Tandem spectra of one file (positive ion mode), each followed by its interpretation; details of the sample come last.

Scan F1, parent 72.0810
pico m/z 53.0392, int. 19 / pico m/z 55.0548, int. 679 C4H7+ loss of NH3 /
pico m/z 56.0500, int. 22 / pico m/z 56.0581, int. 30 /
pico m/z 57.0578, int. 239 / pico m/z 72.0811, int. 1000 C4H10N+ precursor
Likely formula C4H9N ([M+H]+, ion C4H10N+). Estimated probability 0.87. Retention time: 2.8 min.

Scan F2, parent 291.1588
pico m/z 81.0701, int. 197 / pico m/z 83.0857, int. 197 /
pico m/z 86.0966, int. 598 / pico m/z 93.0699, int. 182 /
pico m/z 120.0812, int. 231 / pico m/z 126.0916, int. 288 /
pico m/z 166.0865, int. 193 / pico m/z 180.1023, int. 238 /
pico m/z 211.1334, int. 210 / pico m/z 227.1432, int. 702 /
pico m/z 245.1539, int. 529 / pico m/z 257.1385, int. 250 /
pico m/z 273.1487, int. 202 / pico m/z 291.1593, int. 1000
Precursor loses H2O to 273.1487, CH2O2 to 245.1539, CH2O2 + H2O to 227.1432. Small ions: 126.0916 C7H12NO+, 120.0812 C8H10N+, 93.0699 C7H9+, 86.0966 C5H12N+, 83.0857 C6H11+, 81.0701 C6H9+. Commonly read as 120.0812 (phenylalanine immonium), 86.0966 (leucine or isoleucine immonium), though other structures fit. Formula: undetermined. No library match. Retention time: 2.7 min.

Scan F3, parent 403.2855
pico m/z 60.0813, int. 145 / pico m/z 81.0702, int. 388 C6H9+ /
pico m/z 83.0857, int. 113 C6H11+ / pico m/z 85.0287, int. 1000 C4H5O2+ /
pico m/z 86.0320, int. 418 / pico m/z 87.0329, int. 187 /
pico m/z 95.0857, int. 347 C7H11+ / pico m/z 107.0859, int. 105 C8H11+ /
pico m/z 109.1016, int. 152 C8H13+ / pico m/z 123.1173, int. 115 C9H15+ /
pico m/z 149.1330, int. 103 C11H17+ / pico m/z 165.0915, int. 98 C10H13O2+ /
pico m/z 249.0551, int. 115 / pico m/z 283.2638, int. 112 C18H35O2+
Tentative composition C25H39O4+. Estimated probability 0.57. Retention time: 5.4 min.

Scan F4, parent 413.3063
pico m/z 81.0701, int. 452 C6H9+ / pico m/z 85.0287, int. 471 C4H5O2+ /
pico m/z 95.0857, int. 740 C7H11+ / pico m/z 107.0858, int. 473 C8H11+ /
pico m/z 109.1016, int. 467 C8H13+ / pico m/z 119.0860, int. 453 C9H11+ /
pico m/z 121.1017, int. 404 C9H13+ / pico m/z 147.1174, int. 527 C11H15+ /
pico m/z 157.1015, int. 428 C12H13+ / pico m/z 159.1171, int. 536 C12H15+ /
pico m/z 161.1327, int. 471 C12H17+ / pico m/z 173.1330, int. 413 C13H17+ /
pico m/z 395.2946, int. 652 C27H39O2+ loss of H2O / pico m/z 397.3108, int. 1000
Ion formula C27H41O3+; adduct and structure open. Estimated probability 1.00. Retention time: 4.7 min.

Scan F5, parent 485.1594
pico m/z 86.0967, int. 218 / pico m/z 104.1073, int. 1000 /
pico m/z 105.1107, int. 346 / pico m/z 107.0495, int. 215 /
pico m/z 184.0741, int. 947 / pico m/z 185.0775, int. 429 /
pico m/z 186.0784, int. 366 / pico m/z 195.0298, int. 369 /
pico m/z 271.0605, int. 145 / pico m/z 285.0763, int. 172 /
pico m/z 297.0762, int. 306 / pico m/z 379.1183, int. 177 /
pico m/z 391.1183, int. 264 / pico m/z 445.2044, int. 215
Small ions: 107.0495 C7H7O+, 104.1073 C5H14NO+, 86.0967 C5H12N+. Commonly read as 104.1073 (choline), though other structures fit. Ranked ion formulas (unconfirmed): C21H29N2O9S+ (80% of fragment height). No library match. Retention time: 5.0 min.

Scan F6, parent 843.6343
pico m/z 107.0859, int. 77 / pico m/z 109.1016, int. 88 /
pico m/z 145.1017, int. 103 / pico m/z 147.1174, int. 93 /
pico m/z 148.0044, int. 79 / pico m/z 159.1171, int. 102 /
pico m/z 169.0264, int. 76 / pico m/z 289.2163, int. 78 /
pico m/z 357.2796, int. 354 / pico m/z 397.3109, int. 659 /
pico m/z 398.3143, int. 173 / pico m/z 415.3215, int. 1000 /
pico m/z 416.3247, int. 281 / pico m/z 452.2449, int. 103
Small ions: 159.1171 C12H15+, 147.1174 C11H15+, 145.1017 C11H13+, 109.1016 C8H13+, 107.0859 C8H11+. Formula: undetermined. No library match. Retention time: 5.0 min.

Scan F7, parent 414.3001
pico m/z 81.0701, int. 260 C6H9+ / pico m/z 95.0857, int. 189 C7H11+ /
pico m/z 105.0701, int. 232 C8H9+ / pico m/z 107.0858, int. 190 C8H11+ /
pico m/z 133.1017, int. 241 C10H13+ / pico m/z 145.1017, int. 230 C11H13+ /
pico m/z 147.1173, int. 245 C11H15+ / pico m/z 159.1170, int. 624 C12H15+ /
pico m/z 161.1326, int. 238 C12H17+ / pico m/z 230.1212, int. 290 /
pico m/z 337.2530, int. 234 C24H33O+ loss of C2H7NO2 / pico m/z 355.2636, int. 1000 C24H35O2+ loss of C2H5NO /
pico m/z 356.2669, int. 308 / pico m/z 373.2741, int. 316 C24H37O3+ loss of C2H3N
Tentatively Glycoursodeoxycholic acid, CC(CCC(=O)NCC(=O)O)C1CCC2C3C(O)CC4CC(O)CCC4(C)C3CCC12C or a related isomer (C26H43NO5, [M+H-2H2O]+). Likely class: Steroids and steroid derivatives. Estimated probability 0.69. Retention time: 4.0 min.
Candidates, with the chance of each: Glycoursodeoxycholic acid, CC(CCC(=O)NCC(=O)O)C1CCC2C3C(O)CC4CC(O)CCC4(C)C3CCC12C as [M+H-2H2O]+ (0.20); Glycohyodeoxycholic acid, CC(CCC(=O)NCC(=O)O)C1CCC2C3CC(O)C4CC(O)CCC4(C)C3CCC12C as [M+H-2H2O]+ (0.08); CC(CCC(=O)O)C1CCC2C3C(O)CC4CC(OC(=O)CN)CCC4(C)C3CCC12C as [M+H-2H2O]+ (0.07); CC(CCC(=O)NCC(=O)O)C1CCC2C3CC=C4CC(O)CCC4(C)C3CCC12C as [M+H-H2O]+ (0.04); not listed (0.61)

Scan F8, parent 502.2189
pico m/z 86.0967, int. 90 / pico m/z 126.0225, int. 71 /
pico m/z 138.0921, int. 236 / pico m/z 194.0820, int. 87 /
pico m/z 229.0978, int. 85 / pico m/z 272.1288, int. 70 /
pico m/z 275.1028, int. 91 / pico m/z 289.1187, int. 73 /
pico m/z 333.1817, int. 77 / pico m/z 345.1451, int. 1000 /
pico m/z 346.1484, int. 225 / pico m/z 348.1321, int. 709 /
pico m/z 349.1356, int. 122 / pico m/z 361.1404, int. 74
Small ions: 138.0921 C8H12NO+, 86.0967 C5H12N+. Formula: undetermined. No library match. Retention time: 3.2 min.

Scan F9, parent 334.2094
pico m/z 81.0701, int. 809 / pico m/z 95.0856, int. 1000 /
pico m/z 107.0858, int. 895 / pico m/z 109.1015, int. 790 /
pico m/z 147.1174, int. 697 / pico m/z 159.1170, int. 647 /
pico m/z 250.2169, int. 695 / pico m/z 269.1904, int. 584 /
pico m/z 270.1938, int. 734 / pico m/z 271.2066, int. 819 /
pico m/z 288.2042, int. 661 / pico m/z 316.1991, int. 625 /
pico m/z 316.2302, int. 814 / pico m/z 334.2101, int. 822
Likely formula C20H28O4 ([M+H]+, ion C20H29O4+). The selected precursor is its M+1 isotope peak. Estimated probability 0.80. Retention time: 3.6 min.

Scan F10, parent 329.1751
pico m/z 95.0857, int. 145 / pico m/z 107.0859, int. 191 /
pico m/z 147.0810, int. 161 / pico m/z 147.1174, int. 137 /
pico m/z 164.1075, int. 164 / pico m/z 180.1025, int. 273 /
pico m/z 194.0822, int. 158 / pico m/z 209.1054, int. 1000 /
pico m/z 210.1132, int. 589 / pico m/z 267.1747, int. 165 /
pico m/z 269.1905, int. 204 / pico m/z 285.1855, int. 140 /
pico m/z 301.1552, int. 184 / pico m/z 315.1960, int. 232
Likely formula C20H24O4 ([M+H]+, ion C20H25O4+). Much of the strong signal is not assigned to this ion. Retention time: 3.1 min.

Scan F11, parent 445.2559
pico m/z 81.0701, int. 37 C6H9+ / pico m/z 93.0700, int. 25 C7H9+ /
pico m/z 95.0857, int. 54 C7H11+ / pico m/z 105.0701, int. 28 C8H9+ /
pico m/z 107.0858, int. 43 C8H11+ / pico m/z 109.1014, int. 34 C8H13+ /
pico m/z 119.0859, int. 27 C9H11+ / pico m/z 121.1016, int. 27 C9H13+ /
pico m/z 133.0653, int. 73 C9H9O+ / pico m/z 133.1017, int. 27 C10H13+ /
pico m/z 147.1173, int. 29 C11H15+ / pico m/z 427.2461, int. 164 C24H36NaO5+ loss of H2O /
pico m/z 428.2485, int. 54 / pico m/z 445.2567, int. 1000 C24H38NaO6+ precursor
Tentative composition C24H38NaO6+. This scan alone may not settle the call. Estimated probability 0.75. Retention time: 4.2 min.

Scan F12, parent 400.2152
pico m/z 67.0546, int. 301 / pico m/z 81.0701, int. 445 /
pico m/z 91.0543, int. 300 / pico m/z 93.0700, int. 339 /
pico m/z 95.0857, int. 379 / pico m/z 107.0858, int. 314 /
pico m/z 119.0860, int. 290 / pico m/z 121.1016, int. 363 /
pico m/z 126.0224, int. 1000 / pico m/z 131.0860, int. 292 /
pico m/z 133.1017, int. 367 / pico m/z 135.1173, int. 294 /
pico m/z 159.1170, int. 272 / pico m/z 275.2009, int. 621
Ranked ion formulas (unconfirmed): C20H34NO5S+ (100% of fragment height). Assuming C20H34NO5S+: peaks explained: 275.2009 C18H27O2+, 159.1170 C12H15+, 135.1173 C10H15+, 133.1017 C10H13+, 131.0860 C10H11+, 126.0224 C2H8NO3S+, 121.1016 C9H13+, 119.0860 C9H11+, 107.0858 C8H11+, 95.0857 C7H11+, 93.0700 C7H9+, 91.0543 C7H7+, 81.0701 C6H9+, 67.0546 C5H7+. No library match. Retention time: 4.3 min.

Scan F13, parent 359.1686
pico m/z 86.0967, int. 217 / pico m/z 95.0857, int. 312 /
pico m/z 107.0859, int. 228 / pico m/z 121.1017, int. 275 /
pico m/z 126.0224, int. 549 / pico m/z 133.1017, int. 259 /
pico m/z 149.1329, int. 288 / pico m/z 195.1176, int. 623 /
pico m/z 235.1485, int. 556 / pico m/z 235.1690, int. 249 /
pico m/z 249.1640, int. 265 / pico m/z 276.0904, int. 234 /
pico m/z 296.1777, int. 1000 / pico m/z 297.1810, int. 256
Small ions: 149.1329 C11H17+, 133.1017 C10H13+, 121.1017 C9H13+, 107.0859 C8H11+, 95.0857 C7H11+, 86.0967 C5H12N+. Commonly read as 86.0967 (leucine or isoleucine immonium), though other structures fit. Formula: undetermined. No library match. Retention time: 3.2 min.

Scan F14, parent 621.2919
pico m/z 70.0654, int. 34 / pico m/z 86.0966, int. 54 C5H12N+ /
pico m/z 148.0043, int. 41 / pico m/z 148.0761, int. 35 /
pico m/z 166.0865, int. 54 C9H12NO2+ / pico m/z 180.1023, int. 120 C10H14NO2+ /
pico m/z 229.1339, int. 57 C14H17N2O+ / pico m/z 257.1287, int. 971 C15H17N2O2+ /
pico m/z 258.1323, int. 168 / pico m/z 259.1444, int. 73 C15H19N2O2+ /
pico m/z 285.1236, int. 112 C16H17N2O3+ / pico m/z 301.1551, int. 39 /
pico m/z 303.1342, int. 1000 C16H19N2O4+ / pico m/z 304.1376, int. 162
Tentative composition C33H41N4O8+. This scan alone may not settle the call. Estimated probability 0.62. Retention time: 3.0 min.

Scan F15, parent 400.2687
pico m/z 95.0857, int. 259 C7H11+ / pico m/z 107.0858, int. 277 C8H11+ /
pico m/z 147.1172, int. 248 C11H15+ / pico m/z 159.1170, int. 258 C12H15+ /
pico m/z 167.1069, int. 305 C10H15O2+ / pico m/z 283.2059, int. 215 C20H27O+ /
pico m/z 296.1773, int. 431 C20H24O2+• / pico m/z 301.1801, int. 280 C19H25O3+ loss of C2H13NO3 /
pico m/z 311.2010, int. 651 C21H27O2+ loss of H11NO4 / pico m/z 319.1906, int. 214 C19H27O4+ loss of C2H11NO2 /
pico m/z 329.2115, int. 1000 C21H29O3+ loss of H9NO3 / pico m/z 330.2146, int. 234 /
pico m/z 347.2219, int. 654 C21H31O4+ loss of 2 H2O + NH3 / pico m/z 400.2702, int. 395 C21H38NO6+ precursor
Likely formula C21H34O6 ([M+NH4]+, ion C21H38NO6+). Likely class: Steroids and steroid derivatives. Estimated probability 0.81. Retention time: 3.1 min.

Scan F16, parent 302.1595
pico m/z 121.1015, int. 26 / pico m/z 124.0762, int. 264 C7H10NO+ /
pico m/z 138.0919, int. 38 / pico m/z 148.0761, int. 306 C9H10NO+ /
pico m/z 149.0791, int. 86 / pico m/z 149.0964, int. 45 C10H13O+ /
pico m/z 180.1024, int. 1000 C10H14NO2+ / pico m/z 181.1058, int. 51 /
pico m/z 193.0866, int. 26 / pico m/z 205.1229, int. 77 C13H17O2+ loss of CH7NO4 /
pico m/z 223.1331, int. 58 C13H19O3+ loss of CH5NO3 / pico m/z 249.1124, int. 74 C14H17O4+ loss of 2 H2O + NH3 /
pico m/z 257.1289, int. 28 / pico m/z 273.1602, int. 31
Tentative composition C14H24NO6+. Estimated probability 0.63. Retention time: 2.9 min.
Candidates for C14H23NO6 [M+H]+, with the chance of each: COc1ccc(OC)c(C(O)CNC(CO)(CO)CO)c1 (0.22); not listed (0.78)

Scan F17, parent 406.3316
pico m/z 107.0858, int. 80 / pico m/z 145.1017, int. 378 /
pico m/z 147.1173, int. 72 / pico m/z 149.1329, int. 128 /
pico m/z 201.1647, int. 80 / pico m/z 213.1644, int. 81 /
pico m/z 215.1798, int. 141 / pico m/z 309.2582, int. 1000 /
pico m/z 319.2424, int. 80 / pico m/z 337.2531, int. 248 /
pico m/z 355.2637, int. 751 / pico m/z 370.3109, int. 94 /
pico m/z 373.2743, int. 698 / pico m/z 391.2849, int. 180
Tentative composition C25H44NO3+. Much of the strong signal is not assigned to this ion. Retention time: 4.7 min.

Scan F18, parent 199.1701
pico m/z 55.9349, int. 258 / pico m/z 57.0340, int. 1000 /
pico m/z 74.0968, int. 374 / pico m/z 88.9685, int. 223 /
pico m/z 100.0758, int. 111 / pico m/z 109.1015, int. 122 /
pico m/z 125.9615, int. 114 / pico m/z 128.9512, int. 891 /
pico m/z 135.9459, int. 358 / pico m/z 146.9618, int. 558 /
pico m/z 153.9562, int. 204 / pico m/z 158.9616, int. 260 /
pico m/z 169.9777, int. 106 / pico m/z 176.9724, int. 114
Small ions: 109.1015 C8H13+, 57.0340 C3H5O+. Formula: undetermined. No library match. Retention time: 4.3 min.

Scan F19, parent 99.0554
pico m/z 54.0344, int. 93 C3H4N+ loss of CH3NO / pico m/z 56.0500, int. 90 C3H6N+ loss of HNCO /
pico m/z 57.0453, int. 152 C2H5N2+ loss of C2H2O / pico m/z 58.0293, int. 87 C2H4NO+ loss of C2H3N /
pico m/z 58.0531, int. 586 / pico m/z 58.0657, int. 171 /
pico m/z 59.0609, int. 1000 / pico m/z 60.0449, int. 391 C2H6NO+ loss of C2HN /
pico m/z 72.0447, int. 122 C3H6NO+ loss of HCN / pico m/z 72.0686, int. 551 /
pico m/z 81.0450, int. 236 C4H5N2+ loss of H2O / pico m/z 82.0654, int. 193 /
pico m/z 83.0857, int. 137 / pico m/z 99.0555, int. 318 C4H7N2O+ precursor
Likely formula C4H6N2O ([M+H]+, ion C4H7N2O+). Estimated probability 0.73. Retention time: 5.9 min.

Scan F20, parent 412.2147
pico m/z 81.0701, int. 134 C6H9+ / pico m/z 95.0856, int. 121 C7H11+ /
pico m/z 105.0701, int. 96 C8H9+ / pico m/z 109.1015, int. 195 C8H13+ /
pico m/z 145.1016, int. 134 C11H13+ / pico m/z 147.1173, int. 97 C11H15+ /
pico m/z 159.1170, int. 234 C12H15+ / pico m/z 187.1123, int. 175 C13H15O+ /
pico m/z 269.1902, int. 1000 C19H25O+ / pico m/z 270.1936, int. 233 /
pico m/z 315.1956, int. 115 C20H27O3+ loss of CH7NO2S / pico m/z 353.1727, int. 161 /
pico m/z 355.2635, int. 383 / pico m/z 373.2741, int. 92
Tentative composition C21H34NO5S+. Estimated probability 0.53. Retention time: 4.0 min.

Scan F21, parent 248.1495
pico m/z 97.1014, int. 342 C7H13+ / pico m/z 107.0858, int. 173 C8H11+ /
pico m/z 123.1172, int. 298 C9H15+ / pico m/z 124.0762, int. 214 /
pico m/z 125.0965, int. 266 C8H13O+ / pico m/z 143.1072, int. 401 C8H15O2+ /
pico m/z 157.0862, int. 178 C8H13O3+ loss of C3H9NO2 / pico m/z 167.1070, int. 673 C10H15O2+ loss of CH7NO3 /
pico m/z 171.1019, int. 314 C9H15O3+ loss of C2H7NO2 / pico m/z 189.1127, int. 204 C9H17O4+ loss of C2H5NO /
pico m/z 190.0869, int. 178 / pico m/z 195.1024, int. 1000 C11H15O3+ loss of 2 H2O + NH3 /
pico m/z 206.0762, int. 352 / pico m/z 213.1127, int. 474 C11H17O4+ loss of H2O + NH3
Tentative composition C11H22NO5+. Estimated probability 0.83. Retention time: 2.7 min.

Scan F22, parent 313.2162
pico m/z 81.0701, int. 334 C6H9+ / pico m/z 95.0856, int. 380 C7H11+ /
pico m/z 119.0859, int. 808 C9H11+ / pico m/z 133.1017, int. 760 C10H13+ /
pico m/z 145.1016, int. 412 C11H13+ / pico m/z 157.1014, int. 517 C12H13+ /
pico m/z 159.1170, int. 486 C12H15+ / pico m/z 171.1171, int. 918 C13H15+ /
pico m/z 173.1329, int. 289 C13H17+ / pico m/z 185.1330, int. 336 C14H17+ /
pico m/z 209.1330, int. 365 C16H17+ / pico m/z 251.1797, int. 464 C19H23+ loss of C2H6O2 /
pico m/z 269.1902, int. 323 C19H25O+ loss of C2H4O / pico m/z 313.2166, int. 1000 C21H29O2+ precursor
Tentative composition C21H29O2+. Estimated probability 0.81. Retention time: 3.9 min.

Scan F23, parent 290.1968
pico m/z 81.0701, int. 147 C6H9+ / pico m/z 95.0857, int. 207 C7H11+ /
pico m/z 107.0859, int. 260 C8H11+ / pico m/z 135.1173, int. 263 C10H15+ /
pico m/z 157.0862, int. 662 C8H13O3+ / pico m/z 163.1119, int. 151 C11H15O+ /
pico m/z 166.0867, int. 1000 / pico m/z 181.1229, int. 433 C11H17O2+ /
pico m/z 191.1437, int. 167 C13H19O+ loss of CH9NO4 / pico m/z 219.1383, int. 738 C14H19O2+ loss of H9NO3 /
pico m/z 227.1435, int. 176 / pico m/z 237.1489, int. 387 C14H21O3+ loss of 2 H2O + NH3 /
pico m/z 245.1539, int. 199 / pico m/z 255.1595, int. 267 C14H23O4+ loss of H2O + NH3
Likely formula C14H24O5 ([M+NH4]+, ion C14H28NO5+). Estimated probability 0.93. Retention time: 3.4 min.

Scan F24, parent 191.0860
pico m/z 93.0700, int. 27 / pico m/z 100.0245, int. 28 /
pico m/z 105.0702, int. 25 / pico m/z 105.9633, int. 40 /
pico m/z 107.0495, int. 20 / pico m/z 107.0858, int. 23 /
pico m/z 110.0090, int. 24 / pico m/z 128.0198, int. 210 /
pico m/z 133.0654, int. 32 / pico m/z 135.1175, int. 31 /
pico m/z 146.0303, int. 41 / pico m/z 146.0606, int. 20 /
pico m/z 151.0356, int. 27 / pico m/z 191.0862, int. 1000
Tentative composition C15H11+. May be an in-source fragment. Retention time: 3.8 min.

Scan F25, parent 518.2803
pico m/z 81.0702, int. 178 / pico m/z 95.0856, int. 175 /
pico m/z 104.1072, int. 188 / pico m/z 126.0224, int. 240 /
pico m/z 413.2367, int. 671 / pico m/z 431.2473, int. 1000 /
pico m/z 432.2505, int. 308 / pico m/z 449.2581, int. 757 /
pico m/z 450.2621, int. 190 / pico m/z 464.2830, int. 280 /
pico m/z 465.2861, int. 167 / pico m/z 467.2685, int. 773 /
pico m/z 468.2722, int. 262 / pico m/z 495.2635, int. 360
Small ions: 104.1072 C5H14NO+, 95.0856 C7H11+, 81.0702 C6H9+. Commonly read as 104.1072 (choline), though other structures fit. Formula: undetermined. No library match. Retention time: 4.5 min.

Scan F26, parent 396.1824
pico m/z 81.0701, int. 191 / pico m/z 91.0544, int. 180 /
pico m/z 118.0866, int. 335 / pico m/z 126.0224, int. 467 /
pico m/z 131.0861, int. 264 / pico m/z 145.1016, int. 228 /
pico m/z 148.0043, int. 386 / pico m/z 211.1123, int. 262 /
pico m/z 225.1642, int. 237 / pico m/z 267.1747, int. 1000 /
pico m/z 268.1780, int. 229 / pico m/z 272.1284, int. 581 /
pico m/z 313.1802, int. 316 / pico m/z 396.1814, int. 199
Small ions: 145.1016 C11H13+, 131.0861 C10H11+, 118.0866 C5H12NO2+, 91.0544 C7H7+, 81.0701 C6H9+. Commonly read as 91.0544 (benzyl or tropylium), though other structures fit. Formula: undetermined. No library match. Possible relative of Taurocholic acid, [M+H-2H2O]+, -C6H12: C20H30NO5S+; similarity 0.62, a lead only. Retention time: 4.0 min.

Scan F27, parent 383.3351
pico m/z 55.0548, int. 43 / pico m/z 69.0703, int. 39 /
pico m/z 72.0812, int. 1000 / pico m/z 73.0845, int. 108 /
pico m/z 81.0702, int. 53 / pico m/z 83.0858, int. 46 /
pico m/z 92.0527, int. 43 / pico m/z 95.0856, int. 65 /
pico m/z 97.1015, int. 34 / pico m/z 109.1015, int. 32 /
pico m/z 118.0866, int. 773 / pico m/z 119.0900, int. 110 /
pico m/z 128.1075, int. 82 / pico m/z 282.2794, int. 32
A weak lead: FA 18:1 amide of valine, C23H43NO3, [M+H]+. The selected precursor is its M+1 isotope peak. Estimated probability 0.68. Retention time: 5.7 min.

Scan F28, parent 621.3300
pico m/z 148.0762, int. 294 C9H10NO+ / pico m/z 166.0868, int. 89 C9H12NO2+ /
pico m/z 180.1024, int. 1000 C10H14NO2+ / pico m/z 181.1058, int. 92 /
pico m/z 182.1181, int. 72 C10H16NO2+ / pico m/z 273.1599, int. 85 C16H21N2O2+ /
pico m/z 289.1550, int. 448 C16H21N2O3+ / pico m/z 290.1585, int. 76 /
pico m/z 299.1391, int. 55 C17H19N2O3+ / pico m/z 301.1553, int. 52 C17H21N2O3+ /
pico m/z 305.1863, int. 219 C17H25N2O3+ / pico m/z 306.1896, int. 48 /
pico m/z 307.2025, int. 46 C17H27N2O3+ / pico m/z 331.1656, int. 95 C18H23N2O4+
Tentative composition C34H45N4O7+. Estimated probability 0.65. Retention time: 4.2 min.

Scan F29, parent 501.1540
pico m/z 106.0655, int. 223 / pico m/z 107.0494, int. 1000 C7H7O+ /
pico m/z 108.0527, int. 103 / pico m/z 126.0225, int. 260 /
pico m/z 177.0188, int. 101 C9H5O4+ / pico m/z 195.0297, int. 287 C9H7O5+ /
pico m/z 267.1747, int. 548 / pico m/z 271.0607, int. 149 C15H11O5+ /
pico m/z 301.0711, int. 123 C16H13O6+ / pico m/z 313.0712, int. 260 C17H13O6+ /
pico m/z 313.1809, int. 108 / pico m/z 395.1130, int. 150 C22H19O7+ /
pico m/z 407.1128, int. 222 C23H19O7+ loss of C6H6O / pico m/z 466.2998, int. 157
Likely formula C29H24O8 ([M+H]+, ion C29H25O8+). Estimated probability 0.85. Retention time: 4.6 min.
Candidates for C29H24O8 [M+H]+, with the chance of each: gericudranin D, O=C1c2c(O)c(Cc3ccc(O)cc3)c(O)c(Cc3ccc(O)cc3)c2OC(c2ccc(O)cc2)C1O (0.32); not listed (0.68)

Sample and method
Species: Mus musculus
Mass spectrometer: Q-Exactive
Preparation in this study: Fecal extracts analysed on Vanquish UHPLC with Q Exactive MS, Kinetex C18 column (50x2 mm, 1.7 um); features detected with MZmine 4.2 and feature-based molecular networking.
Study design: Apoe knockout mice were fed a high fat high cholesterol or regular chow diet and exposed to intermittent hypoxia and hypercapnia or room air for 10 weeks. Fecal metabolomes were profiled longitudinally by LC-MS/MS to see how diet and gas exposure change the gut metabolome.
Material: feces
Genotype: Apoe knockout
Title: ApoEKO IHC mousegut
